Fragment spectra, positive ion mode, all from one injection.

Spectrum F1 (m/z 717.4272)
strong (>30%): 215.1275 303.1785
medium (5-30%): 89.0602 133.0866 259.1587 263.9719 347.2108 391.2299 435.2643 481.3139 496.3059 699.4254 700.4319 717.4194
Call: Ion C33H65O16+, likely [M+H]+ of C33H64O16; structure open. A better scan would help confirm this. (p = 0.88). Eluted at 4.0 min.
Peaks: 89.0602 C4H9O2+; 215.1275 C11H19O4+; 303.1785 C15H27O6+; 391.2299 C19H35O8+; 717.4194 precursor
Possible structures for C33H64O16 [M+H]+ (probability): O=C(O)CCCCCCCC(=O)OCCOCCOCCOCCOCCOCCOCCOCCOCCOCCOCCOCCO (in silico) 7%; O=C(CCCCCCCC(=O)OCCOCCOCCOCCOCCOCCO)OCCOCCOCCOCCOCCOCCO (in silico) 3%; not listed 90%

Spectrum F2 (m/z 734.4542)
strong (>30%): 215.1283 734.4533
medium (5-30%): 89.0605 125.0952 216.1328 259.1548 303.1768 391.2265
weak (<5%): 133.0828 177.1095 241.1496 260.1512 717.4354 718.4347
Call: Ion C33H68NO16+, likely [M+NH4]+ of C33H64O16; structure open. (p = 0.90). Eluted at 4.0 min.
Peaks: 89.0605 C4H9O2+; 125.0952 C8H13O+; 215.1283 C11H19O4+; 259.1548 C13H23O5+; 391.2265 C26H31O3+; 734.4533 precursor
Possible structures for C33H64O16 [M+NH4]+ (probability): O=C(O)CCCCCCCC(=O)OCCOCCOCCOCCOCCOCCOCCOCCOCCOCCOCCOCCO (in silico) 19%; not listed 81%

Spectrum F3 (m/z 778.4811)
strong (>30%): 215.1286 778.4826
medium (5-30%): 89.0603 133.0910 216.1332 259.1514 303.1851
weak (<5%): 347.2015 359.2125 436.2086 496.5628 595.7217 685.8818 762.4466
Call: Ion C35H72NO17+, likely [M+NH4]+ of C35H68O17; structure open. A better scan would help confirm this. (p = 0.92). Eluted at 4.0 min.
Peaks: 89.0603 C4H9O2+; 215.1286 C11H19O4+; 347.2015 C24H27O2+; 762.4466 C34H68NO17+ loss of CH4; 778.4826 precursor
Possible structures for C35H68O17 [M+NH4]+ (probability): O=C(O)CCCCCCCC(=O)OCCOCCOCCOCCOCCOCCOCCOCCOCCOCCOCCOCCOCCO (in silico) 19%; not listed 81%

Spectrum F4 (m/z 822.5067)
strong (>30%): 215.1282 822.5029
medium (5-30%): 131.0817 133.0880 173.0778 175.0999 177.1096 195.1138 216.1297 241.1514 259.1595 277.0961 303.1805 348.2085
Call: Ion formula C37H76NO18+; adduct and structure open. A better scan would help confirm this. (p = 0.91). Eluted at 4.0 min.
Peaks: 175.0999 C11H13NO+•; 215.1282 C11H19O4+; 303.1805 C15H27O6+; 348.2085 C24H28O2+•; 822.5029 precursor

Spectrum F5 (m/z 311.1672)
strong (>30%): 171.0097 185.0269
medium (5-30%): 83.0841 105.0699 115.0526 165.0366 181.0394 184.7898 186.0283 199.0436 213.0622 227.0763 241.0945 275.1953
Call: Ion formula probably C17H27O3S+. (p = 0.84). Eluted at 4.1 min.
Peaks: 105.0699 C8H9+; 165.0366 C9H9OS+ loss of C8H18O2; 171.0097 C7H7O3S+ loss of C10H20; 185.0269 C8H9O3S+ loss of C9H18
Possible structures for C17H26O3S [M+H]+ (probability): 4-methyl-2-(5-methylnon-8-en-3-yl)benzenesulfonic acid, C=CCCC(C)CC(CC)c1cc(C)ccc1S(=O)(=O)O 19%; Cc1ccc(S(=O)(=O)O)c(C2CC(C)CCC2C(C)C)c1 5%; 4-(2-ethyl-4-methyloct-7-enyl)benzenesulfonic acid, C=CCCC(C)CC(CC)Cc1ccc(S(=O)(=O)O)cc1 5%; not listed 71%

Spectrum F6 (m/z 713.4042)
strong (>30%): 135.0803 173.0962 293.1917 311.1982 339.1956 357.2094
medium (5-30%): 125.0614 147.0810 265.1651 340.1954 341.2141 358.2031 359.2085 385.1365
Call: Ion formula probably C44H57O8+. Another ion of the same compound would help confirm this. (p = 0.77). Eluted at 4.1 min.
Peaks: 135.0803 C9H11O+; 147.0810 C10H11O+; 173.0962 C12H13O+; 265.1651 C12H25O6+; 311.1982 C21H27O2+; 339.1956 C22H27O3+; 341.2141 C15H33O8+

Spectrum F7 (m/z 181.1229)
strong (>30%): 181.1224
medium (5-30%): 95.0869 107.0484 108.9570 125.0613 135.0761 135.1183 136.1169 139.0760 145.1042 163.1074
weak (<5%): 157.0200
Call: Ion formula C11H17O2+; adduct and structure open. Eluted at 4.1 min.

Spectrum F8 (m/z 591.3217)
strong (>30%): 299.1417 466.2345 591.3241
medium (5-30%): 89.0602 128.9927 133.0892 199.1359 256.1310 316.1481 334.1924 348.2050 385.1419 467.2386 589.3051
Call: Fragments with one fitting formula: 89.0602 C4H9O2+. Eluted at 4.2 min.

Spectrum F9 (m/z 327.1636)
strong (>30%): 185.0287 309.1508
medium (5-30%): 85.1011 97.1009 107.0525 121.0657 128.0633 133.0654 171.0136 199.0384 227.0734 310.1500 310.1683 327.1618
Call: Ion formula probably C18H20FN4O+. A better scan would help confirm this. (p = 0.52). Eluted at 4.2 min.
Peaks: 85.1011 C6H13+; 97.1009 C7H13+; 133.0654 C9H9O+ loss of C9H11FN4; 309.1508 C18H18FN4+ loss of H2O; 327.1618 precursor

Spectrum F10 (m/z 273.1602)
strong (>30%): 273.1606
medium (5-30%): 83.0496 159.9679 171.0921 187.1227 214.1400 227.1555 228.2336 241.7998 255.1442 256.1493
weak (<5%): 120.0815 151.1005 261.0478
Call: Ion C16H21N2O2+, likely [M+H]+ of C16H20N2O2; structure open. Eluted at 4.2 min.

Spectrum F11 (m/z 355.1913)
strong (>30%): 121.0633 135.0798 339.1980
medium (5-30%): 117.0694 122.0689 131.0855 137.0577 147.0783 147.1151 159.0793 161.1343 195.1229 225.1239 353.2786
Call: Ion formula C22H27O4+; adduct and structure open. A better scan would help confirm this. Much of the strong signal is not assigned to this ion. Eluted at 4.2 min.

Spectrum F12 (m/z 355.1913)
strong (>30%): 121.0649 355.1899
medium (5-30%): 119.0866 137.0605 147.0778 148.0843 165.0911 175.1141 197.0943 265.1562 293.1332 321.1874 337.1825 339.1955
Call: Ion formula C22H27O4+; adduct and structure open. A better scan would help confirm this. (p = 0.93). Eluted at 4.2 min.
Peaks: 121.0649 C8H9O+; 165.0911 C10H13O2+ loss of C12H14O2; 355.1899 precursor

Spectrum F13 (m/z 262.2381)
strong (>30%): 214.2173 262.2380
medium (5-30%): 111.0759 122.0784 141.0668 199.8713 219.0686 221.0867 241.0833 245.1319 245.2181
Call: Ion formula probably C14H32NO3+. A better scan would help confirm this. Eluted at 4.2 min.

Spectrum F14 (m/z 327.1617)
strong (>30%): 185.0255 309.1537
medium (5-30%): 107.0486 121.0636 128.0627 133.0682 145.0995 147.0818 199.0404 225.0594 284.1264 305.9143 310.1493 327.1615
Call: Ion formula probably C18H20FN4O+. A better scan would help confirm this. Eluted at 4.2 min.

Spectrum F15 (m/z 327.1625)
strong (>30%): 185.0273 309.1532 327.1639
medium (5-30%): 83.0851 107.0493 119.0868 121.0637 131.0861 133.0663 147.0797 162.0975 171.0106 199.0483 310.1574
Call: Ion formula probably C18H20FN4O+. A better scan would help confirm this. Eluted at 4.2 min.

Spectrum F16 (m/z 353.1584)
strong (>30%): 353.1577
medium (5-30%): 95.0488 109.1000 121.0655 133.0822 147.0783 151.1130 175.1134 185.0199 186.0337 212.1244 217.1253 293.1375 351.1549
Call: Ion formula probably C16H26NaO7+. A better scan would help confirm this. Eluted at 4.2 min.

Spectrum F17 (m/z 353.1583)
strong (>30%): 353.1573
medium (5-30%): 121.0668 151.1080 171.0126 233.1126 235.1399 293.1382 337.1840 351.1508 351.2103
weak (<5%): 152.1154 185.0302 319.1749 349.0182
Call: Ion formula probably C16H26NaO7+. A better scan would help confirm this. Eluted at 4.2 min.

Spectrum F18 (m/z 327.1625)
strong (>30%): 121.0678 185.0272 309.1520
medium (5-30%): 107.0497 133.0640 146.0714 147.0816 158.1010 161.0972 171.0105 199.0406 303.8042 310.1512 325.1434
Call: Candidate ion formulas, none certain: C17H27O4S+, score 0.37. Neutral losses: H2O to 309.1520. Fragments with one fitting formula: 107.0497 C7H7O+. Eluted at 4.2 min.

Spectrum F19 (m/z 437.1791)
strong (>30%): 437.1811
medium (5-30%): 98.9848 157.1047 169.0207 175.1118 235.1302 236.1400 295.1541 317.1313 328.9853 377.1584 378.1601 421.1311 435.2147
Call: Neutral losses: C2H4O2 to 377.1584. Eluted at 4.2 min.

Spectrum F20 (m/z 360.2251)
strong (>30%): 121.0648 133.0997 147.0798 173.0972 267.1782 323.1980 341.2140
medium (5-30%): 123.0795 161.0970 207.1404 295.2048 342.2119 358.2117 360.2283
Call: Fragments with one fitting formula: 121.0648 C8H9O+. Eluted at 4.2 min.

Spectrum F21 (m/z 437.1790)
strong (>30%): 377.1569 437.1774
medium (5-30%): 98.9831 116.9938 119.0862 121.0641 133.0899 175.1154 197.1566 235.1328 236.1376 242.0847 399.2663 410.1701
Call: Ion formula probably C20H30NaO9+. A better scan would help confirm this. (p = 0.86). Eluted at 4.2 min.
Peaks: 119.0862 C9H11+; 121.0641 C8H9O+; 235.1328 C14H19O3+; 377.1569 C18H26NaO7+ loss of C2H4O2; 437.1774 precursor

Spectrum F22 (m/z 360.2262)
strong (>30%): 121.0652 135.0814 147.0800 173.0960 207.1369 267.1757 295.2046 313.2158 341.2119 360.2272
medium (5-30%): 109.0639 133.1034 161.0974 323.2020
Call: Fragments with one fitting formula: 121.0652 C8H9O+. Eluted at 4.3 min.

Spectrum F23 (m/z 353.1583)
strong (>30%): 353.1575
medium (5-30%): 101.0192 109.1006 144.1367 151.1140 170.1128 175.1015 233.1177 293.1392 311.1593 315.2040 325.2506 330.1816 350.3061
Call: Ion formula probably C16H26NaO7+. A better scan would help confirm this. Eluted at 4.3 min.

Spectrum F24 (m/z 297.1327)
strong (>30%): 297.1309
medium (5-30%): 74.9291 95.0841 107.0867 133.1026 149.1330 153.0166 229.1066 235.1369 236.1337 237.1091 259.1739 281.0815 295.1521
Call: Ion formula probably C13H22NaO6+. A better scan would help confirm this. Eluted at 4.3 min.

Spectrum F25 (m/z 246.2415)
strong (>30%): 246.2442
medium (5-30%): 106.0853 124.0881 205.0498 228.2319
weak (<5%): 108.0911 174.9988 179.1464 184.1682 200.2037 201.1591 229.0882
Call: Candidate ion formulas, none certain: C14H32NO2+, score 0.76. The first would be C14H31NO2 as [M+H]+. Under C14H32NO2+: main product ions: 228.2319 C14H30NO+, 184.1682 C11H22NO+, 106.0853 C4H12NO2+. Eluted at 4.3 min.

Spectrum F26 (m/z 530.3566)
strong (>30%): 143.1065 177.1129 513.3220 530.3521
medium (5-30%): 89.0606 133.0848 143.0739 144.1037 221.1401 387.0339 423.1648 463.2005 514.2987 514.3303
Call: Ion formula probably C24H52NO11+. A better scan would help confirm this. Eluted at 4.3 min.

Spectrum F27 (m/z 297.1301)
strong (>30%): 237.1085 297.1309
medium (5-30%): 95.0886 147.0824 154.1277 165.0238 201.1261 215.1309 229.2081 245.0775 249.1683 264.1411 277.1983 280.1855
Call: Ion formula probably C13H22NaO6+. A better scan would help confirm this. Eluted at 4.3 min.

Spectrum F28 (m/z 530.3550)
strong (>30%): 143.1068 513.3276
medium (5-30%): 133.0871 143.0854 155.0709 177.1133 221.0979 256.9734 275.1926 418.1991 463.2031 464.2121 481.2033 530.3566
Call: [M+NH4]+ of C24H48O11; best candidate, uncertain: CCCCCC(=O)OCCOCCOCCOCCOCCOCCOCCOCCOCCO. A better scan would help confirm this. (p = 0.65). Eluted at 4.3 min.
Peaks: 143.0854 C11H11+; 143.1068 C8H15O2+; 155.0709 C8H11O3+; 513.3276 C24H49O11+ loss of NH3; 530.3566 precursor
Possible structures for C24H48O11 [M+NH4]+ (probability): CCCCCC(=O)OCCOCCOCCOCCOCCOCCOCCOCCOCCO 65%; not listed 35%

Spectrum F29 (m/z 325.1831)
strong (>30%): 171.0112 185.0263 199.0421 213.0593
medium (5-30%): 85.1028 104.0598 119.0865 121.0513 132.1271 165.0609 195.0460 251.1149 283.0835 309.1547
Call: Ion formula C18H29O3S+; adduct and structure open. Eluted at 4.3 min.

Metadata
Species: Homo sapiens
Instrument: maXis
Study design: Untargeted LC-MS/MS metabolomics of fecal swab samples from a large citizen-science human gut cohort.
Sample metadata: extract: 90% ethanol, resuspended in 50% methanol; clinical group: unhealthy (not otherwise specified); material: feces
Title: AmericanGut3K dataset
Tags: Fecal
MassIVE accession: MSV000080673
